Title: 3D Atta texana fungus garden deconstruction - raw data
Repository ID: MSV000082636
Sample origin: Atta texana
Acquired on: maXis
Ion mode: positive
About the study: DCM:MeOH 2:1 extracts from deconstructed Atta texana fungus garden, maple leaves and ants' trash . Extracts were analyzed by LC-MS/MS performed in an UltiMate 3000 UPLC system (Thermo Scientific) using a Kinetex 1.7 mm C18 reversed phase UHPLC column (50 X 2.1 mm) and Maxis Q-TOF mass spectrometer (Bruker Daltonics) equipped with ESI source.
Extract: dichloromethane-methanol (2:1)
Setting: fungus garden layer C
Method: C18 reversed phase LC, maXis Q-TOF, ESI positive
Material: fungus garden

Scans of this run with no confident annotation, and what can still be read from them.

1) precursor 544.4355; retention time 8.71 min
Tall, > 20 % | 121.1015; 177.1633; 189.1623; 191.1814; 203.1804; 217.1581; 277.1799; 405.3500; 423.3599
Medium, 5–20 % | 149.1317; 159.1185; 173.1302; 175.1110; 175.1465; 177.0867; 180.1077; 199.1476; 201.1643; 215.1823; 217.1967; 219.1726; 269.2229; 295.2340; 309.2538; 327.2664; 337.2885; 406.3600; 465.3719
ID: Ion formula probably C34H58NO4+. This scan alone may not settle the call.
Chance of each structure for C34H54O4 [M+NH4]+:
  Betulin diacetate, C=C(C)C1CCC2(COC(C)=O)CCC3(C)C(CCC4C5(C)CCC(OC(C)=O)C(C)(C)C5CCC43C)C12 (17%)
  Erythrodiol diacetate, CC(=O)OCC12CCC(C)(C)CC1C1=CCC3C4(C)CCC(OC(C)=O)C(C)(C)C4CCC3(C)C1(C)CC2 (6%)
  C=C1CCC2(COC(C)=O)CCC3(C)C(CCC4C5(C)CCC(OC(C)=O)C(C)(C)C5CCC43C)C2C1C (6%)
  Serratenediol diacetate, CC(=O)OC1CCC2(C)C3CCC4C(C)(CCC5C(C)(C)C(OC(C)=O)CCC45C)CC3=CCC2C1(C)C (4%)
  CC(=O)OCC12CCC(C)C(C)C1C1=CCC3C4(C)CCC(OC(C)=O)C(C)(C)C4CCC3(C)C1(C)CC2 (4%)
  something else (63%)
Peak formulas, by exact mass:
  465.3719 C32H49O2+ (C2H9NO2 lost)
  423.3599 C30H47O+ (C4H11NO3 lost)
  406.3600 C30H46+•
  337.2885 C25H37+
  327.2664 C23H35O+
  277.1799 C17H25O3+
  217.1581 C15H21O+
  201.1643 C15H21+
  199.1476 C15H19+
  177.1633 C13H21+
  175.1110 C12H15O+
  149.1317 C11H17+
  121.1015 C9H13+

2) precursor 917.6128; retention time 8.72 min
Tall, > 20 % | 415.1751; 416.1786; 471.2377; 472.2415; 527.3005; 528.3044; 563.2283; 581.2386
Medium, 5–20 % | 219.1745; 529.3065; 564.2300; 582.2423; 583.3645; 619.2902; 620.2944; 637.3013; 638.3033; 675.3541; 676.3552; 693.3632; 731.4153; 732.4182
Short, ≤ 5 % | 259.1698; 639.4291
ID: Tentatively CC(C)(C)c1cc(CCC(=O)OCC(CO)(COC(=O)CCc2cc(C(C)(C)C)c(O)c(C(C)(C)C)c2)COC(=O)CCc2cc(C(C)(C)C)c(O)c(C(C)(C)C)c2)cc(C(C)(C)C)c1O (C56H84O10, [M+H]+). This scan alone may not settle the call.
Chance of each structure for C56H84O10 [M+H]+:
  CC(C)(C)c1cc(CCC(=O)OCC(CO)(COC(=O)CCc2cc(C(C)(C)C)c(O)c(C(C)(C)C)c2)COC(=O)CCc2cc(C(C)(C)C)c(O)c(C(C)(C)C)c2)cc(C(C)(C)C)c1O (60%)
  something else (40%)
Peak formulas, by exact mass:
  731.4153 C44H59O9+ (C12H26O lost)
  693.3632 C40H53O10+
  675.3541 C40H51O9+
  637.3013 C36H45O10+
  619.2902 C36H43O9+
  583.3645 C35H51O7+
  581.2386 C32H37O10+
  563.2283 C32H35O9+
  527.3005 C31H43O7+
  471.2377 C27H35O7+
  415.1751 C23H27O7+
  259.1698 C17H23O2+
  219.1745 C15H23O+

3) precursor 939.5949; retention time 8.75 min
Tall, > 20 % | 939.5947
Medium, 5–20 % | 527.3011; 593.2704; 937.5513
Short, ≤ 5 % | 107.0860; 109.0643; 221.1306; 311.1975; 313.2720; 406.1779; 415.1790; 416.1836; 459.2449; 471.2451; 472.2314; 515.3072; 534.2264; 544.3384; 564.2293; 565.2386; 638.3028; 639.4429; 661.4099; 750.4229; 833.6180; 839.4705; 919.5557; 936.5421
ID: Ion formula probably C56H84NaO10+. This ion alone may not settle the call.
Peak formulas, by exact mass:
  939.5947 C56H84NaO10+ precursor
  839.4705 C49H68NaO10+ (C7H16 lost)
  638.3028 C34H47NaO10+•
  593.2704 C32H42NaO9+
  565.2386 C30H38NaO9+
  534.2264 C31H34O8+•
  527.3011 C31H43O7+
  472.2314 C23H36O10+•
  416.1836 C23H28O7+•
  406.1779 C25H26O5+•
  313.2720 C19H37O3+
  311.1975 C19H28NaO2+
  109.0643 C7H9O+
  107.0860 C8H11+

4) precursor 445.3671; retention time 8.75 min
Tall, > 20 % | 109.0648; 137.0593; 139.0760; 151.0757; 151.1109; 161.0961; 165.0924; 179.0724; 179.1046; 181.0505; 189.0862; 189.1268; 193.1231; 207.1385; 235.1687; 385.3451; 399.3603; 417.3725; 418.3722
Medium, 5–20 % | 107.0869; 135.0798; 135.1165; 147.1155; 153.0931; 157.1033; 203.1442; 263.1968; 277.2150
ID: Ion formula probably C29H49O3+.
Peak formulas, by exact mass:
  417.3725 C28H49O2+ (CO lost)
  399.3603 C28H47O+ (CH2O2 lost)
  385.3451 C27H45O+ (C2H4O2 lost)
  277.2150 C18H29O2+ (C11H20O lost)
  235.1687 C15H23O2+
  207.1385 C13H19O2+
  193.1231 C12H17O2+
  189.1268 C13H17O+
  161.0961 C11H13O+
  151.1109 C10H15O+
  151.0757 C9H11O2+
  139.0760 C8H11O2+
  137.0593 C8H9O2+
  135.1165 C10H15+
  135.0798 C9H11O+
  109.0648 C7H9O+

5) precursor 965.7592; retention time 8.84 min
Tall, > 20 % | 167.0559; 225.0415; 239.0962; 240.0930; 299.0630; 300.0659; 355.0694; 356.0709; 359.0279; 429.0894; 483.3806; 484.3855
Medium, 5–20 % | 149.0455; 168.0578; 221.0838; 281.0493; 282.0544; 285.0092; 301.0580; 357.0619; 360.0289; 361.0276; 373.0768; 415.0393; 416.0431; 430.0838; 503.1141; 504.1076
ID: Ion formula probably C64H101O6+. This ion alone may not settle the call. Some main peaks are unassigned, so the spectrum may be mixed.

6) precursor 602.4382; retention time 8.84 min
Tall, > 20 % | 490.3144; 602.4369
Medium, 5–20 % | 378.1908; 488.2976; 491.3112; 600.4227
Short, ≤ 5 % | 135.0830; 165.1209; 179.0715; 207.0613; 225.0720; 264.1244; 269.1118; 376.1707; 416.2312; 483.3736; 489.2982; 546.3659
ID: Ion formula probably C34H61NNaO6+. This scan alone may not settle the call.
Peak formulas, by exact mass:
  602.4369 C34H61NNaO6+ precursor
  490.3144 C26H45NNaO6+ (C8H16 lost)
  488.2976 C26H43NNaO6+ (C8H18 lost)
  376.1707 C18H27NNaO6+
  225.0720 C9H14NaO5+

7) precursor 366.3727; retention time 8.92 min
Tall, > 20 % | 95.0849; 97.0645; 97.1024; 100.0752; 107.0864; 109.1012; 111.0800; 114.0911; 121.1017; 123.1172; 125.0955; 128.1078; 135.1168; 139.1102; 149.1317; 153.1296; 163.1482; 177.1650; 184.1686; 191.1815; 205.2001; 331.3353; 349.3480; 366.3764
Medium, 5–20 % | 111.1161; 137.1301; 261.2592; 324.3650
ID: Neutral losses: H2O + NH3 to 331.3353. By mass alone: 163.1482 C12H19+, 149.1317 C11H17+, 135.1168 C10H15+, 123.1172 C9H15+, 121.1017 C9H13+, 111.1161 C8H15+, 109.1012 C8H13+, 95.0849 C7H11+.

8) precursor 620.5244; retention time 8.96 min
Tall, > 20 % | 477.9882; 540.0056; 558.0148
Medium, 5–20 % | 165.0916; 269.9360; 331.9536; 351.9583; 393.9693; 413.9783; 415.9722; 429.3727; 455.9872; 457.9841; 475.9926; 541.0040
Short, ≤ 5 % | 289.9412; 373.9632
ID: Ion formula probably C38H70NO5+. Some main peaks are unassigned, so the spectrum may be mixed.

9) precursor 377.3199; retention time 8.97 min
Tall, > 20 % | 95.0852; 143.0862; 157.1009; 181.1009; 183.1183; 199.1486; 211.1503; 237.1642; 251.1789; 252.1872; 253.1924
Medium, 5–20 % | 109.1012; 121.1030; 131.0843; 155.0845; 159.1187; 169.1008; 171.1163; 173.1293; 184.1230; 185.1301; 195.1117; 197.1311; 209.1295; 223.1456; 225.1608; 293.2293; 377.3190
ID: Ion formula probably C28H41+.
Chance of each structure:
  CC(C)C(C)C=CC(C)C1CC=C2C3=C(CCC21C)C1(C)CCC(O)CC1=CC3 as [M+H-H2O]+ (8%)
  CC(C)C(C)C=CC(C)C1CCC2C3=CC=C4C=CCCC4(C)C3=CCC21C as [M+H]+ (7%)
  something else (85%)
Peak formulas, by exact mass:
  377.3190 C28H41+ precursor
  252.1872 C19H24+•
  251.1789 C19H23+ (C9H18 lost)
  237.1642 C18H21+ (C10H20 lost)
  199.1486 C15H19+ (C13H22 lost)
  181.1009 C14H13+ (C14H28 lost)
  171.1163 C13H15+
  169.1008 C13H13+
  157.1009 C12H13+
  155.0845 C12H11+
  143.0862 C11H11+
  109.1012 C8H13+
  95.0852 C7H11+

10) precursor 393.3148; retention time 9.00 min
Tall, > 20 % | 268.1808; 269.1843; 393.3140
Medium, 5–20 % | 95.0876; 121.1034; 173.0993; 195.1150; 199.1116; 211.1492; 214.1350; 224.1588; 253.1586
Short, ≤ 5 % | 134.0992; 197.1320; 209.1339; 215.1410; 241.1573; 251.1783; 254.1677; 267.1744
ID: Candidate ion formulas, none certain: C28H41O+, score 0.73. If C28H41O+: fragments: 267.1744 C19H23O+, 253.1586 C18H21O+, 251.1783 C19H23+, 241.1573 C17H21O+, 199.1116 C14H15O+, 197.1320 C15H17+.

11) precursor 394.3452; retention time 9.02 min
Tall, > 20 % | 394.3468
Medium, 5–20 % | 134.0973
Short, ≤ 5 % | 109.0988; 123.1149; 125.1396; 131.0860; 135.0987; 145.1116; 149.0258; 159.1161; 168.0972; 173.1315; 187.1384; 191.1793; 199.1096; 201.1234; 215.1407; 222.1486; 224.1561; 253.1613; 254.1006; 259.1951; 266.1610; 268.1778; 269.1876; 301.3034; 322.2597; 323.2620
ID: Ion formula probably C28H44N+.

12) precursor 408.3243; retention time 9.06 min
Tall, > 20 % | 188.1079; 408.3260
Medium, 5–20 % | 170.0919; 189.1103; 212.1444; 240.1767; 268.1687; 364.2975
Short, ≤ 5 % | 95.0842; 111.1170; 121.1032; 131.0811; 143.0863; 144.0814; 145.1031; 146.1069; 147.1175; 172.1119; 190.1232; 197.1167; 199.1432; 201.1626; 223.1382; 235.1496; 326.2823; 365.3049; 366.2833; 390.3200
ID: By mass alone: 172.1119 C12H14N+, 170.0919 C7H12N3O2+, 147.1175 C11H15+, 144.0814 C10H10N+, 131.0811 C5H11N2O2+, 111.1170 C8H15+.

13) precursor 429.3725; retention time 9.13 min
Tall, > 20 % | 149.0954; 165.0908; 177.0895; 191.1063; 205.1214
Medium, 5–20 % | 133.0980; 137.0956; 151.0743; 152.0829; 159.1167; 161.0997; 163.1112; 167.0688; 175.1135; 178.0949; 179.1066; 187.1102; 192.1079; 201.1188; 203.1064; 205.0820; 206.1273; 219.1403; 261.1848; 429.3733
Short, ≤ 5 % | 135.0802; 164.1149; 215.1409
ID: Ion formula probably C29H49O2+.
Chance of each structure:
  Cc1c(C)c2c(c(C)c1O)C=CC(C)(CCCC(C)CCCC(C)CCCC(C)C)O2 as [M+H]+ (30%)
  Tocopherylquinone, CC1=C(C)C(=O)C(CCC(C)(O)CCCC(C)CCCC(C)CCCC(C)C)=C(C)C1=O as [M+H-H2O]+ (7%)
  something else (63%)
Peak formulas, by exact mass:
  429.3733 C29H49O2+ precursor
  261.1848 C17H25O2+ (C12H24 lost)
  205.1214 C13H17O2+
  203.1064 C13H15O2+
  191.1063 C12H15O2+
  179.1066 C11H15O2+
  165.0908 C10H13O2+
  163.1112 C11H15O+
  159.1167 C12H15+
  151.0743 C9H11O2+
  149.0954 C10H13O+
  137.0956 C9H13O+
  135.0802 C9H11O+

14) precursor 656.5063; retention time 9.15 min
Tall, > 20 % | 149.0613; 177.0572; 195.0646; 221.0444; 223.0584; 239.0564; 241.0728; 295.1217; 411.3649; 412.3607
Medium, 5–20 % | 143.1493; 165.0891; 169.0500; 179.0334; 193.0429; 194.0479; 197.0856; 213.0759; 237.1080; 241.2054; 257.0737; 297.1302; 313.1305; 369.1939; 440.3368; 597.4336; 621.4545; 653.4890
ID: Ion formula probably C37H70NO8+.

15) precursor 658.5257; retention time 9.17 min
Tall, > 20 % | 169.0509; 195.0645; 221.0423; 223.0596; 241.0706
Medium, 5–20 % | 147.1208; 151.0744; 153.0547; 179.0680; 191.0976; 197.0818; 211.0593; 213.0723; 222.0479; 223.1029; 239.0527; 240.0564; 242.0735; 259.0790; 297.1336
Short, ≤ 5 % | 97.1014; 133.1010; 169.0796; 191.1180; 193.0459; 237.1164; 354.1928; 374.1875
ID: Ion formula probably C37H72NO8+.
Peak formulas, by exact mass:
  297.1336 C15H21O6+
  241.0706 C11H13O6+
  223.0596 C11H11O5+
  211.0593 C10H11O5+
  195.0645 C10H11O4+
  153.0547 C8H9O3+
  151.0744 C9H11O2+
  133.1010 C10H13+
  97.1014 C7H13+

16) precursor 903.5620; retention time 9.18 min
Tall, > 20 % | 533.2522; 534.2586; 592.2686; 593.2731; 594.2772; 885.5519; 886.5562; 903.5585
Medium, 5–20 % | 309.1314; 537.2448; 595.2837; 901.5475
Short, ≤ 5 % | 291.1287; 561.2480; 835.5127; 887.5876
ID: Ion formula probably C55H75N4O7+.
Peak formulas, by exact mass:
  903.5585 C55H75N4O7+ precursor
  886.5562 C55H74N4O6+•
  885.5519 C55H73N4O6+ (H2O lost)
  835.5127 C54H67N4O4+ (CH8O3 lost)
  593.2731 C35H37N4O5+
  592.2686 C37H38NO6+
  561.2480 C34H33N4O4+
  534.2586 C30H36N3O6+
  291.1287 C10H19N4O6+

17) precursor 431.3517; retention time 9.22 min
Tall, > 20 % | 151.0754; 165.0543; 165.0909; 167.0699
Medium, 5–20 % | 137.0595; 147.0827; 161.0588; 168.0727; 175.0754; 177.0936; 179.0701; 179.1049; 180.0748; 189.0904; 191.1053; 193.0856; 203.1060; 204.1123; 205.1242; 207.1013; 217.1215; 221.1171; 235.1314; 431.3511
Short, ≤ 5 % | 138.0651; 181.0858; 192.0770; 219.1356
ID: Ion C28H47O3+, likely [M+H]+ of C28H46O3; structure open.
Chance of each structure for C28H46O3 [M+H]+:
  CC1=C(C)C2=C(CCC(C)(CCCC(C)CCCC(C)CCCC(C)C)O2)C(=O)C1=O (11%)
  CC(=CCC1=C(O)C(C)=C(C)C(=O)C1=O)CCCC(C)CCCC(C)CCCC(C)C (6%)
  Cc1c(O)cc2c(c1C)OC(C)(CCCC(C)CCCC(C)CCCC(C)C)CC2=O (5%)
  Cc1c(O)cc2c(c1C=O)OC(C)(CCCC(C)CCCC(C)CCCC(C)C)CC2 (3%)
  something else (75%)
Peak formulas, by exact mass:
  431.3511 C28H47O3+ precursor
  221.1171 C13H17O3+
  217.1215 C14H17O2+
  207.1013 C12H15O3+
  203.1060 C13H15O2+
  193.0856 C11H13O3+
  189.0904 C12H13O2+
  181.0858 C10H13O3+
  179.0701 C10H11O3+
  175.0754 C11H11O2+
  167.0699 C9H11O3+
  165.0909 C10H13O2+
  165.0543 C9H9O3+
  161.0588 C10H9O2+
  151.0754 C9H11O2+
  137.0595 C8H9O2+

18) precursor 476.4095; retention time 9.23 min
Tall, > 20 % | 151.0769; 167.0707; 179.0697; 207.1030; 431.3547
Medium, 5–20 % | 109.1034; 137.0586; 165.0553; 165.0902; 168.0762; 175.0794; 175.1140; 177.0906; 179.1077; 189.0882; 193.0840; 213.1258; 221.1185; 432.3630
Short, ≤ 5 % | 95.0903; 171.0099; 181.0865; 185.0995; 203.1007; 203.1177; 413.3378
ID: Ion formula probably C30H54NO3+. This scan alone may not settle the call.
Peak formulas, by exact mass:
  181.0865 C10H13O3+
  179.0697 C10H11O3+
  177.0906 C11H13O2+
  167.0707 C9H11O3+
  165.0902 C10H13O2+
  165.0553 C9H9O3+

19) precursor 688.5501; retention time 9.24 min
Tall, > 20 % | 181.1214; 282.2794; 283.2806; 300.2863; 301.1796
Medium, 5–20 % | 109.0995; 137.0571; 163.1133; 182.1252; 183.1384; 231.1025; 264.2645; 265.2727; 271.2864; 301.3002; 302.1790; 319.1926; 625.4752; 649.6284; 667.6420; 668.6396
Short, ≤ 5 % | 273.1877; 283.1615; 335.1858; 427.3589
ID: Ion formula probably C42H74NO6+. This scan alone may not settle the call.
Peak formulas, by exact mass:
  427.3589 C29H47O2+
  335.1858 C19H27O5+
  319.1926 C22H25NO+•
  301.1796 C19H25O3+
  282.2794 C18H36NO+
  231.1025 C14H15O3+
  183.1384 C11H19O2+
  181.1214 C11H17O2+
